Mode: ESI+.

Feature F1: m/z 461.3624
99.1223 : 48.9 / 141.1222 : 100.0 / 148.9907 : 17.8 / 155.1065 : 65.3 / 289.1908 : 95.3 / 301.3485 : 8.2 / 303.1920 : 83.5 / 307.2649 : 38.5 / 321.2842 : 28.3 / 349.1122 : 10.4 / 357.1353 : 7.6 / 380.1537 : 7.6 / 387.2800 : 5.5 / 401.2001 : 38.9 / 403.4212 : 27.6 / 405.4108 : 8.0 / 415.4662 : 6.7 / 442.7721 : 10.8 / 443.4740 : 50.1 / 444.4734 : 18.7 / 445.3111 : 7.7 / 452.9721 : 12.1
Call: Ion formula probably C29H49O4+. This scan alone may not settle the call. Much of the strong signal is not assigned to this ion. Retention time: 88.1 min.

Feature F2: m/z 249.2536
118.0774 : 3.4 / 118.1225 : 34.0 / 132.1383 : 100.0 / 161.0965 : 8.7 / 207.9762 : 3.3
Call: By mass alone: 132.1383 C7H18NO+, 118.1225 C6H16NO+. No confident formula. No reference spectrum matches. Retention time: 88.0 min.

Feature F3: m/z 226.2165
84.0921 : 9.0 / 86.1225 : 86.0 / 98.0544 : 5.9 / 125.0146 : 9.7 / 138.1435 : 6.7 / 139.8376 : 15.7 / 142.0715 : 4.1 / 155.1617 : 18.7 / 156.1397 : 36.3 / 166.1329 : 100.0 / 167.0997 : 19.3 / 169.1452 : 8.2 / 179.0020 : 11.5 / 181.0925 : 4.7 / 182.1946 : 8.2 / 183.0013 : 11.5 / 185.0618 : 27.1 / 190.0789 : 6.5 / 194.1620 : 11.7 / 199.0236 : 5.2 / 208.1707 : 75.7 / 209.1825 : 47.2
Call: Ion formula C14H28NO+; adduct and structure open. This scan alone may not settle the call. Much of the strong signal is not assigned to this ion. Retention time: 88.3 min.

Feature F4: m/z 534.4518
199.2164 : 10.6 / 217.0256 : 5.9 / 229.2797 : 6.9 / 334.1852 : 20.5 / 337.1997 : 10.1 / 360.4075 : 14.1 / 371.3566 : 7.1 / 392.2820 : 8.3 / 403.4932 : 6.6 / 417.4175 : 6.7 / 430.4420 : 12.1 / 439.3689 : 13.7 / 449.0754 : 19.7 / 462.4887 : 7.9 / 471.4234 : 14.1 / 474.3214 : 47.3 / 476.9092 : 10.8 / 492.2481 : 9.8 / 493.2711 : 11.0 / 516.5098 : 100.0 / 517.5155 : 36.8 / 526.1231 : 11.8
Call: Ion formula probably C33H60NO4+. Retention time: 88.1 min.

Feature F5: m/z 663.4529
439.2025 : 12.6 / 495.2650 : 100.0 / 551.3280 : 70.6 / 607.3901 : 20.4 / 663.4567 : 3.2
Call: Likely Tris(2,4-di-tert-butylphenyl)phosphate, CC(C)(C)c1ccc(OP(=O)(Oc2ccc(C(C)(C)C)cc2C(C)(C)C)Oc2ccc(C(C)(C)C)cc2C(C)(C)C)c(C(C)(C)C)c1 (C42H63O4P, [M+H]+). Retention time: 88.3 min.
Annotated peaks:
- 663.4567: C42H64O4P+ (precursor)
- 607.3901: C38H56O4P+ loss of C4H8
- 551.3280: C34H48O4P+ loss of C8H16
- 495.2650: C30H40O4P+ loss of C12H24
- 439.2025: C26H32O4P+
Candidates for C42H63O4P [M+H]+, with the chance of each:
- Tris(2,4-di-tert-butylphenyl)phosphate, CC(C)(C)c1ccc(OP(=O)(Oc2ccc(C(C)(C)C)cc2C(C)(C)C)Oc2ccc(C(C)(C)C)cc2C(C)(C)C)c(C(C)(C)C)c1, p=80%
- tris(3,5-ditert-butylphenyl) phosphate, CC(C)(C)c1cc(OP(=O)(Oc2cc(C(C)(C)C)cc(C(C)(C)C)c2)Oc2cc(C(C)(C)C)cc(C(C)(C)C)c2)cc(C(C)(C)C)c1, p=4%
- something else, p=16%

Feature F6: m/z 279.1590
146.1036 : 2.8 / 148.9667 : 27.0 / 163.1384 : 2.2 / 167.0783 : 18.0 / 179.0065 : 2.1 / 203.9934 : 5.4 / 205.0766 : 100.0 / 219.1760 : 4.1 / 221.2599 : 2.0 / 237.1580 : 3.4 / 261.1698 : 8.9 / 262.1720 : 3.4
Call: Ion formula C16H23O4+; adduct and structure open. This scan alone may not settle the call. Much of the strong signal is not assigned to this ion. Retention time: 88.4 min.

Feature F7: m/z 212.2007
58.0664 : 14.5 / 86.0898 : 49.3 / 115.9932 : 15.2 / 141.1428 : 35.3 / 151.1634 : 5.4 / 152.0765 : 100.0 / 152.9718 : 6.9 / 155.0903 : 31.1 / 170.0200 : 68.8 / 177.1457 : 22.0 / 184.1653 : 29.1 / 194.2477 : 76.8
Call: Ion formula probably C13H26NO+. This scan alone may not settle the call. Much of the strong signal is not assigned to this ion. Retention time: 88.3 min.

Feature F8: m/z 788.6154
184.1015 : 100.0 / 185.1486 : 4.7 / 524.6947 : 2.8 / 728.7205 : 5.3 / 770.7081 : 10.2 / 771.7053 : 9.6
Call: Ion formula probably C44H87NO8P+. Retention time: 87.9 min.

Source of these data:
Organism: Homo sapiens
Mass spectrometer: LTQ Orbitrap Velos
This injection: treatment: mock infection (no virus); method: lipidomics LC-MS/MS, positive mode, HSS T3, LTQ Orbitrap Velos; time: 24 h; material: primary lung fibroblasts
Dataset: Primary human fibroblasts lipidome response to an icMERS coronavirus
Accession: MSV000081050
